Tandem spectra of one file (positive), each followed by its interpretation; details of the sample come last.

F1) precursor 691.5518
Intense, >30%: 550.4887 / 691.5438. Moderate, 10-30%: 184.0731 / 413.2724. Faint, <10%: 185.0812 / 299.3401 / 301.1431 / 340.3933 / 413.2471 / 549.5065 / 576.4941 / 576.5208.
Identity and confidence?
Tentative composition C38H77NO7P+. The selected precursor is its M+1 isotope peak. (p = 0.53). Elutes at 381 s.

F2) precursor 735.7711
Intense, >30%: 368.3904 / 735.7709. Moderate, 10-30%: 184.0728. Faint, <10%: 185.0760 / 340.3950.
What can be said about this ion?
Possibly a dimer of the ion at 368.3904. Tentative formulas, best first: C48H99N2O2+ (score 0.30, explains 64%). Elutes at 386 s.

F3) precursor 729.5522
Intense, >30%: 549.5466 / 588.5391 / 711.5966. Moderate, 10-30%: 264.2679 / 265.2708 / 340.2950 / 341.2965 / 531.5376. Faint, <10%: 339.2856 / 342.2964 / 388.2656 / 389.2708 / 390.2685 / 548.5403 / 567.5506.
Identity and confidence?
Tentative composition C40H78N2O7P+. This ion alone may not settle the call. (p = 0.54). Elutes at 412 s.

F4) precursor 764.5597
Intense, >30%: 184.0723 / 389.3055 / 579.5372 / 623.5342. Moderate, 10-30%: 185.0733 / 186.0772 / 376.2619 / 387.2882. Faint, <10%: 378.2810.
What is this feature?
Tentative composition C44H79NO7P+. Class: Glycerophospholipids. This scan alone may not settle the call. (p = 0.88). Elutes at 417 s.

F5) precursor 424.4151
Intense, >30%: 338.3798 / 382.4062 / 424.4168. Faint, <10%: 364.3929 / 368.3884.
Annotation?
Precursor loses C2H4O2 to 364.3929. Tentative composition C27H54NO2+. (p = 0.76). Elutes at 429 s.

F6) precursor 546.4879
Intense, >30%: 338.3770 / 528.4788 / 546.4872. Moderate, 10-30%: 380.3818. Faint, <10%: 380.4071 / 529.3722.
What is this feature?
Tentative formulas, best first: C35H64NO3+ (score 0.95, explains 57%). Top candidate: [M+H]+ of C35H63NO3. Elutes at 432 s.

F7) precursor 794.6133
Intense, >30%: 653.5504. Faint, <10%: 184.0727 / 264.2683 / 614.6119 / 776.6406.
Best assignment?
Tentative composition C46H85NO7P+. This scan alone may not settle the call. (p = 0.67). Elutes at 433 s.

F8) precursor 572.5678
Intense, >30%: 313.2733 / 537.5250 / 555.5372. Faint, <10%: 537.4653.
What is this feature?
Precursor loses NH3 to 555.5372. Tentative composition C35H74NO4+. Elutes at 447 s.

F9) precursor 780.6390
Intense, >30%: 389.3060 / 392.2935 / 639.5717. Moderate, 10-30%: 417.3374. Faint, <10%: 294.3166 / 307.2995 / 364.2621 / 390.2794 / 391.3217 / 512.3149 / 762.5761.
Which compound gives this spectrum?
Tentatively the lipid HexCer 38:0;O2 (C44H87NO8, [M+Na]+). This ion alone may not settle the call. (p = 0.70). Elutes at 455 s.

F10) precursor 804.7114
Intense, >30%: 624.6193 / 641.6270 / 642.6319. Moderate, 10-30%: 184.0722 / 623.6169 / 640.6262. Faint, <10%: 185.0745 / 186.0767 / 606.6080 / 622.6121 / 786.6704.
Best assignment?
Tentatively the lipid HexCer 40:0;O2 (C46H91NO8, [M+NH4]+). The selected precursor is its M+1 isotope peak. (p = 0.59). Elutes at 476 s.

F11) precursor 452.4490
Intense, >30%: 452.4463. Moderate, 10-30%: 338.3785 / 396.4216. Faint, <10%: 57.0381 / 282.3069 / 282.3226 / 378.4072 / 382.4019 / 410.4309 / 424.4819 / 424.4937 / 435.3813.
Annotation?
Tentative formulas, best first: C29H58NO2+ (score 0.71, explains 57%). Elutes at 493 s.

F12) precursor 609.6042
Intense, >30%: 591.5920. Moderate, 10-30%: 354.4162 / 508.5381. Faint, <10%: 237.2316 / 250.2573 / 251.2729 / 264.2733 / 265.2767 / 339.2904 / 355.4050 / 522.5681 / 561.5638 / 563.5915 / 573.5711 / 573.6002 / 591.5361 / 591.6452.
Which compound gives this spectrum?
Precursor loses H2O to 591.5920. Tentative formulas, best first: C37H77N4O2+ (score 0.09, explains 37%). Elutes at 495 s.

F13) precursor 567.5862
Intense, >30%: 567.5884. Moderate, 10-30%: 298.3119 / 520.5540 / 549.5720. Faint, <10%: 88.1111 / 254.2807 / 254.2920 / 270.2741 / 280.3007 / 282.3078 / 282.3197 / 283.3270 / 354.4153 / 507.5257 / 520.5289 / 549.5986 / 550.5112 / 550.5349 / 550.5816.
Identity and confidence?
Precursor loses H2O to 549.5720. By mass alone: 88.1111 C5H14N+. Tentative formulas, best first: C36H75N2O2+ (score 0.75, explains 54%). Top candidate: [M+H]+ of C36H74N2O2. Elutes at 527 s.

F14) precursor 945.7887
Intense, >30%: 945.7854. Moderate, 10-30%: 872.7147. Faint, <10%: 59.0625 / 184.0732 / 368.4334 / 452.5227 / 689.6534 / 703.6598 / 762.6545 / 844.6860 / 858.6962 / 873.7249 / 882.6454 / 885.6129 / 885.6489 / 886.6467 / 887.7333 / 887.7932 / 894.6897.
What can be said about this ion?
Tentative composition C57H105N2O8+. This ion alone may not settle the call. (p = 0.72). Elutes at 540 s.

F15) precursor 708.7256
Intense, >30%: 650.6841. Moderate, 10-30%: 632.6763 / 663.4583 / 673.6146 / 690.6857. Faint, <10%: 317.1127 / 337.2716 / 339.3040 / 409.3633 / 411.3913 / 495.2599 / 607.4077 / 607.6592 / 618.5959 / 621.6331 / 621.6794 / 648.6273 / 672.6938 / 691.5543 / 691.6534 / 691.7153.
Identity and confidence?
Tentative formulas, best first: C46H94NO3+ (score 0.31, explains 39%). Elutes at 550 s.

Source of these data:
Organism: Mus musculus
Strain: C57BL/6
Material: dorsal root ganglia
Time: 24 weeks of age
Treatment: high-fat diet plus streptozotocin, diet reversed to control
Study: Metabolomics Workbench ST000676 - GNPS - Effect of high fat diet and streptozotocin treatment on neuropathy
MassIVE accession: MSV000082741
